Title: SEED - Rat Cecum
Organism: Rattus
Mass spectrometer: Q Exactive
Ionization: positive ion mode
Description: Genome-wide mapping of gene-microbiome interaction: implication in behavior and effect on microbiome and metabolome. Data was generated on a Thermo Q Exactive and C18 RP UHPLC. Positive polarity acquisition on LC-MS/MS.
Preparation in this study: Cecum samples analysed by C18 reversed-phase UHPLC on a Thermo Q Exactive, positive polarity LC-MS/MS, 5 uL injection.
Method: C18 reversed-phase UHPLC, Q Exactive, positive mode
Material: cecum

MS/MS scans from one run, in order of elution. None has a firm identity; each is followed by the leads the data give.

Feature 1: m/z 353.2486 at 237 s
51.982 [49];
81.070 [55] <C6H9+>;
86.025 [41];
93.070 [70] <C7H9+>;
94.886 [57];
107.085 [55] <C8H11+>;
119.086 [74] <C9H11+>;
127.085 [49];
135.117 [50] <C10H15+>;
145.100 [55] <C11H13+>;
157.101 [93] <C12H13+ (loss of C12H20O2)>;
159.117 [82] <C12H15+ (loss of C12H18O2)>;
185.133 [59] <C14H17+ (loss of C10H16O2)>;
211.148 [105] <C16H19+ (loss of C8H14O2)>;
225.164 [61] <C17H21+ (loss of C7H12O2)>;
335.237 [111] <C24H31O+ (loss of H2O)>;
353.248 [1000] <C24H33O2+ (precursor)>
-> Ion formula probably C24H33O2+. A better scan would help confirm this.

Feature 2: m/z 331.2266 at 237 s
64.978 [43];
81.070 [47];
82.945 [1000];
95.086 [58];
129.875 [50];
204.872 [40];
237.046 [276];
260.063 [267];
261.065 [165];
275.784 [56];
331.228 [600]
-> Composition C21H31O3+; not identified further. A better scan would help confirm this. Some main peaks are unassigned, so the spectrum may be mixed.

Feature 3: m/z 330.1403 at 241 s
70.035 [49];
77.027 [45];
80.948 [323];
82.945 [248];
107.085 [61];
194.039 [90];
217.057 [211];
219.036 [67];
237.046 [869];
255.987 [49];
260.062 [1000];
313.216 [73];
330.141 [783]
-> Composition C12H20N5O6+; not identified further. This ion alone may not settle the call.

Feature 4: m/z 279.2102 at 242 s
67.055 [70] <C5H7+>;
80.948 [122];
81.070 [235] <C6H9+ (loss of C15H18)>;
91.911 [77];
93.070 [65] <C7H9+ (loss of C14H18)>;
95.086 [332] <C7H11+ (loss of C14H16)>;
109.101 [76] <C8H13+ (loss of C13H14)>;
121.101 [67] <C9H13+ (loss of C12H14)>;
123.118 [68] <C9H15+ (loss of C12H12)>;
155.086 [78] <C12H11+ (loss of C9H16)>;
171.117 [224] <C13H15+ (loss of C8H12)>;
183.117 [49] <C14H15+ (loss of C7H12)>;
209.132 [82] <C16H17+ (loss of C5H10)>;
223.149 [101];
237.033 [59];
279.211 [1000] <C21H27+ (precursor)>
-> Ion formula probably C21H27+. A better scan would help confirm this.

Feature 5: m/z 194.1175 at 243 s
58.066 [195] <C3H8N+ (loss of C8H8O2)>;
70.942 [21];
71.952 [319];
83.049 [16];
103.095 [15];
107.049 [18];
111.968 [75];
112.978 [117];
129.979 [27];
130.989 [146];
135.044 [594] <C8H7O2+ (loss of C3H9N)>;
135.080 [27] <C9H11O+ (loss of C2H5NO)>;
136.047 [27];
149.097 [17];
164.111 [15];
194.118 [1000] <C11H16NO2+ (precursor)>
-> Likely formula C11H16NO2 ([M]+, ion C11H16NO2+).
Structure candidates for C11H16NO2 [M]+, most likely first: (4-carboxyphenyl)methyl-trimethylazanium, C[N+](C)(C)Cc1ccc(C(=O)O)cc1 (48%); (3-carboxyphenyl)methyl-trimethylazanium, C[N+](C)(C)Cc1cccc(C(=O)O)c1 (3%); something else (49%)

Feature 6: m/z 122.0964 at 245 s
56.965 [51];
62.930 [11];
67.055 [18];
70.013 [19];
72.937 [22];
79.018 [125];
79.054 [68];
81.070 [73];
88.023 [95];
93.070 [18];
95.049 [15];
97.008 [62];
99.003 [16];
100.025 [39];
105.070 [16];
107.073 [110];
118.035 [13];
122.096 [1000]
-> Composition C8H12N+; not identified further.

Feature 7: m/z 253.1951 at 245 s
64.056 [40];
91.911 [49];
109.842 [47];
123.044 [81];
137.060 [96];
141.070 [108] <C11H9+ (loss of C8H16)>;
155.086 [82] <C12H11+ (loss of C7H14)>;
197.132 [209] <C15H17+ (loss of C4H8)>;
211.056 [52];
211.148 [198] <C16H19+ (loss of C3H6)>;
225.163 [78] <C17H21+ (loss of C2H4)>;
253.195 [1000] <C19H25+ (precursor)>
-> Ion formula probably C19H25+.

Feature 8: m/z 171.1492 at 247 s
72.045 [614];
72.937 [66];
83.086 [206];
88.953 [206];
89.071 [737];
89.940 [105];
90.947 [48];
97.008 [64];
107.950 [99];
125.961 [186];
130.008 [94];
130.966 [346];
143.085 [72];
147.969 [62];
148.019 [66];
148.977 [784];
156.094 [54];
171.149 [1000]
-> Ion formula probably C9H19N2O+.
